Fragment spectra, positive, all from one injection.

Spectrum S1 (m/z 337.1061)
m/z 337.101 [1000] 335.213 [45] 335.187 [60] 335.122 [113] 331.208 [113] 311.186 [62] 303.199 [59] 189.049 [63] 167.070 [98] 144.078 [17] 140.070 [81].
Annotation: Tentative composition C18H18NaO5+. Another ion of the same compound would help confirm this. RT = 3.5 min

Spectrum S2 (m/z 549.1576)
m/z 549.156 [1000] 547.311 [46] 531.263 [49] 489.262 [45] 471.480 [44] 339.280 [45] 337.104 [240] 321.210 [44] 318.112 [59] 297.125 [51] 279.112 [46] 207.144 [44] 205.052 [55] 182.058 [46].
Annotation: Tentative composition C24H30NaO13+. A better scan would help confirm this. RT = 3.3 min

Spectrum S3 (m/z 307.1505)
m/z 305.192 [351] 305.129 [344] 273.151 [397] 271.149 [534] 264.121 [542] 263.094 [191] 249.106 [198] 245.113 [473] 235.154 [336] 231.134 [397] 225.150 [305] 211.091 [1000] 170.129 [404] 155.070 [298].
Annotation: Tentative formulas, best first: C12H23N2O7+ (68% of fragment height). RT = 3.1 min

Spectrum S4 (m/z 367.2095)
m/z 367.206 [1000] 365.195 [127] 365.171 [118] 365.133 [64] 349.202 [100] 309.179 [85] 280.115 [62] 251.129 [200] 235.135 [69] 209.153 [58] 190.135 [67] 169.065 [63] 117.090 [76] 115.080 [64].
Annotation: Tentative composition C18H32NaO6+. A better scan would help confirm this. RT = 3.3 min

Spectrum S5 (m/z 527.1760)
m/z 343.103 [162](C15H19O9+) 325.091 [61](C15H17O8+) 199.061 [99](C9H11O5+) 186.083 [35] 185.081 [214](C9H13O4+) 182.053 [83] 181.050 [1000](C9H9O4+).
Annotation: [M+H]+ of C24H30O13; a weak lead is COc1cc(C(=O)OCC2OC(Oc3cc(OC)c(OC)c(OC)c3)C(O)C(O)C2O)cc(OC)c1O or something close to it. Class: Tannins. RT = 3.3 min.
Chance of each structure for C24H30O13 [M+H]+: COc1cc(C(=O)OCC2OC(Oc3cc(OC)c(OC)c(OC)c3)C(O)C(O)C2O)cc(OC)c1O (0.12) | COc1cc(OC)c(OC2OC(COC(=O)c3cc(OC)c(O)c(OC)c3)C(O)C(O)C2O)c(OC)c1 (in silico) (0.04) | something else (0.84)

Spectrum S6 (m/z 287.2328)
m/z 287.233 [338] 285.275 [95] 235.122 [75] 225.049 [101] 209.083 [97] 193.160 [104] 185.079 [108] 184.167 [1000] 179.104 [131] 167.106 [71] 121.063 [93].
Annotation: Composition C15H31N2O3+; not identified further. A better scan would help confirm this. Much of the strong signal is not assigned to this ion. RT = 3.3 min

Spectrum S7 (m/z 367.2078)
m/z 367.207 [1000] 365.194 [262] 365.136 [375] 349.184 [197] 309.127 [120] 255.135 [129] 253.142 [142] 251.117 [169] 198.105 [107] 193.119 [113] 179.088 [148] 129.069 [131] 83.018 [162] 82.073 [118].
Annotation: Tentative composition C18H32NaO6+. A better scan would help confirm this. RT = 3.5 min

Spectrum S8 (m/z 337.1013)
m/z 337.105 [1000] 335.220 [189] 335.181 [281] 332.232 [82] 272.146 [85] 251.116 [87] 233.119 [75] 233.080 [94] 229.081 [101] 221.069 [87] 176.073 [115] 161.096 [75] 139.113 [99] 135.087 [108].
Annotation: Tentative composition C18H18NaO5+. Another ion of the same compound would help confirm this. RT = 3.4 min

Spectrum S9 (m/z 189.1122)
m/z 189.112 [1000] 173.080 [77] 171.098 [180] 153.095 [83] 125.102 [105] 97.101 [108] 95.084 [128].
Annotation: Likely formula C9H16O4 ([M+H]+, ion C9H17O4+). RT = 3.1 min

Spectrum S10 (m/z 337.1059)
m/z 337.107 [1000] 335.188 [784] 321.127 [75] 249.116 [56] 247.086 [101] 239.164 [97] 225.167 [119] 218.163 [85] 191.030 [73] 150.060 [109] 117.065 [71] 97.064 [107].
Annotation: Tentative composition C18H18NaO5+. Another ion of the same compound would help confirm this. RT = 3.4 min

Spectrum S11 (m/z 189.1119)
m/z 189.112 [1000](C9H17O4+ (precursor)) 172.109 [22] 171.104 [139] 146.964 [39] 143.105 [50](C8H15O2+ (CH2O2 lost)) 135.080 [34](C9H11O+ (3 H2O lost)) 127.069 [20] 125.096 [77](C8H13O+ (CH2O2 + H2O lost)) 117.060 [7] 99.116 [14](C7H15+ (C2H2O4 lost)) 97.101 [163](C7H13+ (C2H4O4 lost)).
Annotation: Tentatively Azelaic acid, O=C(O)CCCCCCCC(=O)O (C9H16O4, [M+H]+). Class: Fatty Acyls. RT = 3.1 min.
Chance of each structure for C9H16O4 [M+H]+: Azelaic acid, O=C(O)CCCCCCCC(=O)O (0.66) | something else (0.34)

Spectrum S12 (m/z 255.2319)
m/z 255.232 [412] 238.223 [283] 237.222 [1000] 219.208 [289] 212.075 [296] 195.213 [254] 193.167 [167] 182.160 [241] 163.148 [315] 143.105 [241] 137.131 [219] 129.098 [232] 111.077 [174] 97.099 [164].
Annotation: Likely formula C16H30O2 ([M+H]+, ion C16H31O2+). Much of the strong signal is not assigned to this ion. RT = 3.5 min

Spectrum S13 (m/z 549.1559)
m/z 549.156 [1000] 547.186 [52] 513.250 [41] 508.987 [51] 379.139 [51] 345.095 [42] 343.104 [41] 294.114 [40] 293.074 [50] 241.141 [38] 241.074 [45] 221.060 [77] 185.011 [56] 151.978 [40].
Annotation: Tentative composition C24H30NaO13+. A better scan would help confirm this. RT = 3.2 min

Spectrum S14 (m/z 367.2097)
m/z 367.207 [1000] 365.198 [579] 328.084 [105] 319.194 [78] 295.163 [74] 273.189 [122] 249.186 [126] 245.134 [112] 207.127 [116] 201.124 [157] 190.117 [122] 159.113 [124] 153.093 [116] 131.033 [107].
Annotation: Tentative composition C18H32NaO6+. A better scan would help confirm this. RT = 3.2 min

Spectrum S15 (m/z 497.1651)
m/z 495.304 [74] 313.093 [240](C14H17O8+) 295.070 [150] 289.137 [71] 275.088 [125] 253.078 [106] 211.063 [74] 207.046 [58] 191.030 [60] 185.143 [72] 185.081 [709](C9H13O4+) 169.050 [655](C8H9O4+) 152.038 [254] 151.038 [1000](C8H7O3+).
Annotation: Likely formula C23H28O12 ([M+H]+, ion C23H29O12+). A better scan would help confirm this. RT = 3.3 min.
Chance of each structure for C23H28O12 [M+H]+: COc1cc(C(=O)OCC2OC(Oc3cc(OC)c(OC)c(OC)c3)C(O)C(O)C2O)ccc1O (0.11) | something else (0.89)

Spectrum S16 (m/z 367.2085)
m/z 367.209 [1000](C18H32NaO6+ (precursor)) 365.187 [158] 349.213 [35] 310.174 [40] 309.168 [58] 307.155 [29] 293.133 [64](C14H22NaO5+ (C4H10O lost)) 291.162 [31] 265.142 [29] 251.125 [428](C12H20NaO4+) 195.104 [49] 135.121 [34] 127.074 [32](C7H11O2+) 118.088 [46].
Annotation: Tentative composition C18H32NaO6+. Class: Fatty Acyls. RT = 3.4 min

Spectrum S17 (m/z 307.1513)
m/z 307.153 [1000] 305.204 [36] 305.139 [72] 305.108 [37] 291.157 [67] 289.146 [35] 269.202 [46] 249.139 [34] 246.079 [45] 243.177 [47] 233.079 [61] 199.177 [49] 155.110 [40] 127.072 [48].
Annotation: Tentative composition C15H24NaO5+. A better scan would help confirm this. RT = 3.1 min

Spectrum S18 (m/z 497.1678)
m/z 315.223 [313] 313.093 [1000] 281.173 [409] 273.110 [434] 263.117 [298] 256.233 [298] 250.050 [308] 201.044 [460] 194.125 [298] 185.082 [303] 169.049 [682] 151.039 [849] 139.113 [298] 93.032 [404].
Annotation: Tentative composition C23H29O12+. A better scan would help confirm this. Much of the strong signal is not assigned to this ion. RT = 3.3 min

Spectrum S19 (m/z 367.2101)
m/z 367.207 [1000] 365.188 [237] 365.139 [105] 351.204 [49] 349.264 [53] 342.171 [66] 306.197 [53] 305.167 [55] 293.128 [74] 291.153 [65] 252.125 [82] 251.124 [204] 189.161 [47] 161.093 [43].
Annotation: Tentative composition C18H32NaO6+. A better scan would help confirm this. RT = 3.3 min

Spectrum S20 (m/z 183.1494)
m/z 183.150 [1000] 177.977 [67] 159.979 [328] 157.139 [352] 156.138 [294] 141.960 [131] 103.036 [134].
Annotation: Tentative composition C10H19N2O+. RT = 3.3 min

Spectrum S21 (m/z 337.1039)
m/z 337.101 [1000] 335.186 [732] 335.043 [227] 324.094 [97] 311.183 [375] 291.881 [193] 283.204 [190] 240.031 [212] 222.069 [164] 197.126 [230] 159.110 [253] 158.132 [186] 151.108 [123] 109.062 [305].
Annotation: Composition C18H18NaO5+; not identified further. Another ion of the same compound would help confirm this. Much of the strong signal is not assigned to this ion. RT = 3.5 min

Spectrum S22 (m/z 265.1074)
m/z 265.109 [262](C14H17O5+ (precursor)) 249.153 [122] 249.114 [182] 235.098 [305](C13H15O4+ (CH2O lost)) 231.162 [113] 217.085 [202](C13H13O3+ (CH4O2 lost)) 205.087 [942](C12H13O3+ (C2H4O2 lost)) 203.071 [131](C12H11O3+ (C2H6O2 lost)) 202.060 [111] 190.061 [340] 185.052 [146] 176.072 [115] 173.059 [1000](C11H9O2+ (C3H8O3 lost)) 145.061 [135].
Annotation: Composition C14H17O5+; not identified further. A better scan would help confirm this. RT = 3.1 min

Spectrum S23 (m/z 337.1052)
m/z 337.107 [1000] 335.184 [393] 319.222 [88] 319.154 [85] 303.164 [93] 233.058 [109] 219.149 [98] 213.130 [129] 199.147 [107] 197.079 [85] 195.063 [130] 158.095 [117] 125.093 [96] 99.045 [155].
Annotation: Tentative composition C18H18NaO5+. Another ion of the same compound would help confirm this. RT = 3.4 min

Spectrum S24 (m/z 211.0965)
m/z 211.097 [114](C11H15O4+ (precursor)) 192.120 [32] 150.061 [46] 149.060 [1000](C9H9O2+ (piece *CCOC(=O)c1ccccc1)) 135.115 [32] 105.034 [287](C7H5O+ benzoyl) 97.989 [35].
Annotation: [M+H]+ of C11H14O4, probably 2-(2-Hydroxyethoxy)ethyl benzoate, O=C(OCCOCCO)c1ccccc1. Class: Benzene and substituted derivatives. RT = 3.3 min.
Chance of each structure for C11H14O4 [M+H]+: 2-(2-Hydroxyethoxy)ethyl benzoate, O=C(OCCOCCO)c1ccccc1 (0.75) | something else (0.25)

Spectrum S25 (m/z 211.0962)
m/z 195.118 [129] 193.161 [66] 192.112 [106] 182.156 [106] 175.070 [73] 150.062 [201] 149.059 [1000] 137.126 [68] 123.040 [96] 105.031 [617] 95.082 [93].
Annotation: Composition C11H15O4+; not identified further. A better scan would help confirm this. RT = 3.3 min

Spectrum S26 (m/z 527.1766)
m/z 343.102 [165](C15H19O9+) 325.094 [85] 199.061 [102] 185.080 [239](C9H13O4+) 182.054 [81] 181.049 [1000](C9H9O4+).
Annotation: [M+H]+ of C24H30O13; a weak lead is COc1cc(C(=O)OCC2OC(Oc3cc(OC)c(OC)c(OC)c3)C(O)C(O)C2O)cc(OC)c1O or something close to it. Class: Tannins. RT = 3.2 min.
Chance of each structure for C24H30O13 [M+H]+: COc1cc(C(=O)OCC2OC(Oc3cc(OC)c(OC)c(OC)c3)C(O)C(O)C2O)cc(OC)c1O (0.12) | COc1cc(OC)c(OC2OC(COC(=O)c3cc(OC)c(O)c(OC)c3)C(O)C(O)C2O)c(OC)c1 (in silico) (0.04) | something else (0.84)

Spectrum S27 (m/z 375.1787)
m/z 359.057 [80] 357.144 [80] 326.148 [98] 263.147 [77] 221.117 [486](C13H17O3+) 195.105 [83] 193.086 [132](C11H13O3+) 189.088 [103] 177.092 [1000](C11H13O2+) 175.080 [76] 167.070 [199](C9H11O3+) 163.077 [91] 155.109 [125] 91.055 [71](C7H7+).
Annotation: Likely formula C21H26O6 ([M+H]+, ion C21H27O6+). RT = 3.0 min.
Chance of each structure for C21H26O6 [M+H]+: Hexahydrocurcumin, COc1cc(CCC(=O)CC(O)CCc2ccc(O)c(OC)c2)ccc1O (0.16) | CC=C(C)C(=O)OCC(=CC)C(=O)OCC=Cc1ccc(OC)c(OC)c1 (0.06) | C=CC(c1cc(OC)c(OC)c(OC)c1)c1cc(OC)c(OC)c(OC)c1 (0.05) | something else (0.73)

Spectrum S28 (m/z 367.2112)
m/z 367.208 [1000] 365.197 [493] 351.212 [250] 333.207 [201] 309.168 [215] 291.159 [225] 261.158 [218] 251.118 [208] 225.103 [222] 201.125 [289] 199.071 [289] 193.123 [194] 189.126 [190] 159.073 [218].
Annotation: Tentative composition C18H32NaO6+. A better scan would help confirm this. RT = 3.2 min

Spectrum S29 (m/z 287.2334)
m/z 287.233 [155](C15H31N2O3+ (precursor)) 185.172 [123] 184.169 [1000](C11H22NO+ (piece *CCCNC(=O)CCCCCCC)).
Annotation: [M+H]+ of C15H30N2O3, probably carboxymethyl-dimethyl-[3-(octanoylamino)propyl]azanium, CCCCCCCC(=O)NCCC[N+](C)(C)CC(=O)[O-]. A better scan would help confirm this. RT = 3.2 min.
Chance of each structure for C15H30N2O3 [M+H]+: carboxymethyl-dimethyl-[3-(octanoylamino)propyl]azanium, CCCCCCCC(=O)NCCC[N+](C)(C)CC(=O)[O-] (0.71) | something else (0.29)

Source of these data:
Organism: Homo sapiens
Mass spectrometer: maXis
Study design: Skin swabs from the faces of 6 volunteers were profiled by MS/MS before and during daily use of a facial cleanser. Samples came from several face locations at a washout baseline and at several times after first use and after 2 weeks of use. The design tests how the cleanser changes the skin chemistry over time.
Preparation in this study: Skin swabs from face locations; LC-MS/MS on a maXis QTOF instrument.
This injection: time: day 14, 4 hours after use; material: facial skin swab; treatment: Colgate facial cleanser
Data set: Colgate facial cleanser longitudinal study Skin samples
